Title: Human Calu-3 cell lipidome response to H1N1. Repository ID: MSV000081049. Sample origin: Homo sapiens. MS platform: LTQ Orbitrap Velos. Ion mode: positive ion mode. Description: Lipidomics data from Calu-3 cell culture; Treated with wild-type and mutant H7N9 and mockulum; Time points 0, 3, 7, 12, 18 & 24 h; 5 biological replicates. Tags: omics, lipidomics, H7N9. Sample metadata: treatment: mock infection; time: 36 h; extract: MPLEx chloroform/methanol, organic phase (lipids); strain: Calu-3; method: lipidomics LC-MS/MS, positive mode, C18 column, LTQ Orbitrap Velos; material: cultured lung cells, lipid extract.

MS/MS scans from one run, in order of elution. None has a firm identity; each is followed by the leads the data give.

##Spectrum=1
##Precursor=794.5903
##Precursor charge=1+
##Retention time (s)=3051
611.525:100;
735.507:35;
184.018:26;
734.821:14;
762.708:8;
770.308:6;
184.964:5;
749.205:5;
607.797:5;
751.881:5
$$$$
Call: Ion formula probably C42H85NO10P+. Confidence 0.55.
Peak formulas, by exact mass: 611.525: C37H71O6+

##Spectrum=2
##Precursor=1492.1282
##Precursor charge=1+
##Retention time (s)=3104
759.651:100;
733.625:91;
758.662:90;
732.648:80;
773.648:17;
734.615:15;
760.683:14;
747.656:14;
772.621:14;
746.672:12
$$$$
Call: Ion formula probably C82H161N2O16P2+. Another ion of the same compound would help confirm this. Some main peaks are unassigned, so the spectrum may be mixed.

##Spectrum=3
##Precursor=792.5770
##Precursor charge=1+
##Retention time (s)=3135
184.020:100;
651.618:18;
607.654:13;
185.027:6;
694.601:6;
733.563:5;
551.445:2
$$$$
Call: Ion formula probably C42H83NO10P+. A better scan would help confirm this.

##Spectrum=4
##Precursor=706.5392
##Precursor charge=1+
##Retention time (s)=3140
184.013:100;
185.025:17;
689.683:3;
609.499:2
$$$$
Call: Ion formula probably C38H77NO8P+. Class: Glycerophospholipids. Confidence 0.65.

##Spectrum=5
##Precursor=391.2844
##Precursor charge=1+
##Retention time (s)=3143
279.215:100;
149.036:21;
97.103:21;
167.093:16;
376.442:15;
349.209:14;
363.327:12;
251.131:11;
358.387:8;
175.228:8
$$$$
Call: Ion formula probably C24H39O4+. A better scan would help confirm this. Some main peaks are unassigned, so the spectrum may be mixed.

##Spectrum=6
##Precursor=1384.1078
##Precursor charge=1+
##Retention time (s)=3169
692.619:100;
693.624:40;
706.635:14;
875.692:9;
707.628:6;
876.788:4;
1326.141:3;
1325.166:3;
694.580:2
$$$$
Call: Ion formula probably C76H157N2O14P2+. Another ion of the same compound would help confirm this. Some main peaks are unassigned, so the spectrum may be mixed.

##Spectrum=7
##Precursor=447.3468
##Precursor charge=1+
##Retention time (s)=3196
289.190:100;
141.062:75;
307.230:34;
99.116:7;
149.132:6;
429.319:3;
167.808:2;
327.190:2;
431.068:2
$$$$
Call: C28H47O4+; most likely C28H46O4 as [M+H]+. No structure assigned. Some main peaks are unassigned, so the spectrum may be mixed.

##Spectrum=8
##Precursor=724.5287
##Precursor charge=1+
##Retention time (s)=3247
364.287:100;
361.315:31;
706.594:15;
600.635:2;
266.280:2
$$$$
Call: Ion formula C41H75NO7P+; adduct and structure open. A better scan would help confirm this.

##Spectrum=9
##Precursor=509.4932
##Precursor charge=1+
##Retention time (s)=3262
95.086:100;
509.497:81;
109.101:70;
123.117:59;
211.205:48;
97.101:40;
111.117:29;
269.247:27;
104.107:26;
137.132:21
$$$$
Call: Low-mass fragments fit 137.132 C10H17+, 123.117 C9H15+, 111.117 C8H15+, 109.101 C8H13+, 104.107 C5H14NO+, 97.101 C7H13+, 95.086 C7H11+. Often a marker: 104.107 (choline); isomers are possible. No formula scored well. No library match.

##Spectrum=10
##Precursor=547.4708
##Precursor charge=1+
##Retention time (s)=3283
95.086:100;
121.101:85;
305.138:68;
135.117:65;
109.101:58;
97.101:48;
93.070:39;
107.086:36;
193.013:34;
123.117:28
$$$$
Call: C35H63O4+; most likely C35H64O5 as [M+H-H2O]+. No structure assigned. Class: Glycerolipids. Confidence 0.90.
Peak formulas, by exact mass: 135.117: C10H15+; 123.117: C9H15+; 121.101: C9H13+; 109.101: C8H13+; 107.086: C8H11+; 97.101: C7H13+; 95.086: C7H11+; 93.070: C7H9+

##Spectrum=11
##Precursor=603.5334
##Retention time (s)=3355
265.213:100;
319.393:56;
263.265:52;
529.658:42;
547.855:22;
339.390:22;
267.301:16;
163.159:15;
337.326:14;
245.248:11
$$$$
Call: Ion formula C39H71O4+; adduct and structure open. A better scan would help confirm this.

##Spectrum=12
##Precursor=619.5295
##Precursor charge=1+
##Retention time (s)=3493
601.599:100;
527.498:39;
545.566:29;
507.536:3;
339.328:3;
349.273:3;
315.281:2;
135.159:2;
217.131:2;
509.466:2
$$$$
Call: Ion formula C39H71O5+; adduct and structure open. A better scan would help confirm this. Some main peaks are unassigned, so the spectrum may be mixed.

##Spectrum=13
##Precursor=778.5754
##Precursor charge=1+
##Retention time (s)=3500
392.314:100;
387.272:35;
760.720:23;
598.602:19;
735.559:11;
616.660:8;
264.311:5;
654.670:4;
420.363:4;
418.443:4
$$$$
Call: Ion formula C45H81NO7P+; adduct and structure open. A better scan would help confirm this.

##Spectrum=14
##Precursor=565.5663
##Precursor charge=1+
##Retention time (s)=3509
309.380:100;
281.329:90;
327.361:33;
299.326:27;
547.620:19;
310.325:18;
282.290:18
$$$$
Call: Ion formula C36H73N2O2+; adduct and structure open. A better scan would help confirm this. Some main peaks are unassigned, so the spectrum may be mixed.

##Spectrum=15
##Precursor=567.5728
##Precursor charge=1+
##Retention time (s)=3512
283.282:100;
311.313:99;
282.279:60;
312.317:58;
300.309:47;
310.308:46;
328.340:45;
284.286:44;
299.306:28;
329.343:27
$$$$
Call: Ion formula C36H73N2O2+; adduct and structure open. What was isolated is the M+2 isotope of that ion.

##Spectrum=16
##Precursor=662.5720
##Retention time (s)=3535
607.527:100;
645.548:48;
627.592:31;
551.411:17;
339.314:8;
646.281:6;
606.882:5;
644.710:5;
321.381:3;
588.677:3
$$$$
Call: Ion formula probably C41H76NO5+. Confidence 0.85.
Peak formulas, by exact mass: 607.527: C38H71O5+

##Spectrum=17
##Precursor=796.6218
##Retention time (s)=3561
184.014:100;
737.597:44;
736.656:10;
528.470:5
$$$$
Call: Tentatively the lipid PC O-36:1 (C44H88NO7P, [M+Na]+). Another ion of the same compound would help confirm this. Confidence 0.70.
Peak formulas, by exact mass: 184.014: C5H8NNaO3P+

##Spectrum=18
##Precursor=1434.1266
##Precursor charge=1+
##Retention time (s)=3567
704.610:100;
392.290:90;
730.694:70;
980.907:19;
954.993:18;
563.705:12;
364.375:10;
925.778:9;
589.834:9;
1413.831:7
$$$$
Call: Ion formula probably C78H160N2NaO14P2+. Another ion of the same compound would help confirm this. Some main peaks are unassigned, so the spectrum may be mixed.

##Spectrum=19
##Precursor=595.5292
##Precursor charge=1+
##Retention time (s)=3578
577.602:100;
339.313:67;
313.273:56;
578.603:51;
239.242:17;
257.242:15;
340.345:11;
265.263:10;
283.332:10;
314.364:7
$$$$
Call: Ion formula probably C37H71O5+. Some main peaks are unassigned, so the spectrum may be mixed.

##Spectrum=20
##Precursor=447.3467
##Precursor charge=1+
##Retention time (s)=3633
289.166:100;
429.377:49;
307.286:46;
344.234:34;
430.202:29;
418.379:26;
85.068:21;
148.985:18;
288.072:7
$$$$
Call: Ion formula probably C28H47O4+.

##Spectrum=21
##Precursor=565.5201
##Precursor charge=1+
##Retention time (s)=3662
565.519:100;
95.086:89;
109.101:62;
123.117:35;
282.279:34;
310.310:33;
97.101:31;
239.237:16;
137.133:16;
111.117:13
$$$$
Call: Ion formula probably C36H69O4+.
Peak formulas, by exact mass: 565.519: precursor; 239.237: C16H31O+; 137.133: C10H17+; 123.117: C9H15+; 111.117: C8H15+; 109.101: C8H13+; 97.101: C7H13+; 95.086: C7H11+

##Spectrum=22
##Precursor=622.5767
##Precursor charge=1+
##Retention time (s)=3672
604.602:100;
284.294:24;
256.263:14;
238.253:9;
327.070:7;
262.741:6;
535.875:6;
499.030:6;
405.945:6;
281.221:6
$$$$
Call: Ion formula C39H76NO4+; adduct and structure open. Another ion of the same compound would help confirm this. Some main peaks are unassigned, so the spectrum may be mixed.

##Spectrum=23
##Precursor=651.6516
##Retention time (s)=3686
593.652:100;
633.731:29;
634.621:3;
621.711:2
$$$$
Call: Likely inorganic or metal-containing ion. Confidence 0.65.

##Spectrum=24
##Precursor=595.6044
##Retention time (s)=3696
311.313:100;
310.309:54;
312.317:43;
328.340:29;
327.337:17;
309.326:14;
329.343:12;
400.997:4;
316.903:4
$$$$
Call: Ion formula probably C38H77N2O2+. What was isolated is the M+2 isotope of that ion.

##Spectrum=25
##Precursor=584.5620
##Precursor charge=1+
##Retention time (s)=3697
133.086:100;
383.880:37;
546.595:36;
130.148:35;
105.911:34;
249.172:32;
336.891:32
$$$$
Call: Ion formula probably C36H74NO4+.

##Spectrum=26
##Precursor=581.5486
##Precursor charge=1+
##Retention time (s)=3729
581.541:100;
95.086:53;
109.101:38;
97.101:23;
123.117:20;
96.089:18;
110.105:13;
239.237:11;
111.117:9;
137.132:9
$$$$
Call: Low-mass fragments fit 137.132 C10H17+, 123.117 C9H15+, 111.117 C8H15+, 109.101 C8H13+, 97.101 C7H13+, 95.086 C7H11+. Candidate ion formulas, none certain: C37H73O4+ 0.15. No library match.

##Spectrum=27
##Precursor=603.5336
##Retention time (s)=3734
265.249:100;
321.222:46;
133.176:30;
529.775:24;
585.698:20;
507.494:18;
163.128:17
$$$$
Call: Ion formula probably C37H72NaO4+. Another ion of the same compound would help confirm this.

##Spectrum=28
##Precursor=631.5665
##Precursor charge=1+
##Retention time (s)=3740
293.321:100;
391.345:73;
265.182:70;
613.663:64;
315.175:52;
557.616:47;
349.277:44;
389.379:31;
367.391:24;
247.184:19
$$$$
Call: Ion formula probably C41H75O4+.

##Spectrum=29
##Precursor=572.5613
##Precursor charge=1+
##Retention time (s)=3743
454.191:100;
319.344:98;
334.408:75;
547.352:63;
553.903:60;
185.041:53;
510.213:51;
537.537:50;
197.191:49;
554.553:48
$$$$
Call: Ion formula probably C35H74NO4+.

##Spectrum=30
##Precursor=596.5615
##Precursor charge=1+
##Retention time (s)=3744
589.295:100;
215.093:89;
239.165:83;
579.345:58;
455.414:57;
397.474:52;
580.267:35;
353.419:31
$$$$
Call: Ion formula probably C37H74NO4+.

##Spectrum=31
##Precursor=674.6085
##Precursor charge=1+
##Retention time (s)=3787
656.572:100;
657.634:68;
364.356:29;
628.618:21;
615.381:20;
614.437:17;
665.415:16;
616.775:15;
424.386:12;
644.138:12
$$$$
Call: Ion formula probably C43H80NO4+. Another ion of the same compound would help confirm this.

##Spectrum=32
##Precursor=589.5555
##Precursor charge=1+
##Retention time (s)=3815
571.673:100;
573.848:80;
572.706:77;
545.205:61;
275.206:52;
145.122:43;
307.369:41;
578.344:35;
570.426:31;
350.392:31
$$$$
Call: Low-mass fragments fit 145.122 C8H17O2+. No formula scored well. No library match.

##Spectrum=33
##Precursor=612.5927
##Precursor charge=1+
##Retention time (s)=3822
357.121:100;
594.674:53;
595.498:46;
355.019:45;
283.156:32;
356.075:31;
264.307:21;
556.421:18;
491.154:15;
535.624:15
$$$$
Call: Ion formula probably C38H78NO4+.

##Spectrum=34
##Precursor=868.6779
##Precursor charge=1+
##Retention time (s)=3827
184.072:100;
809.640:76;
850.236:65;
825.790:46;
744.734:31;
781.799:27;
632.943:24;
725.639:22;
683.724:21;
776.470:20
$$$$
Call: Ion formula probably C50H95NO8P+.
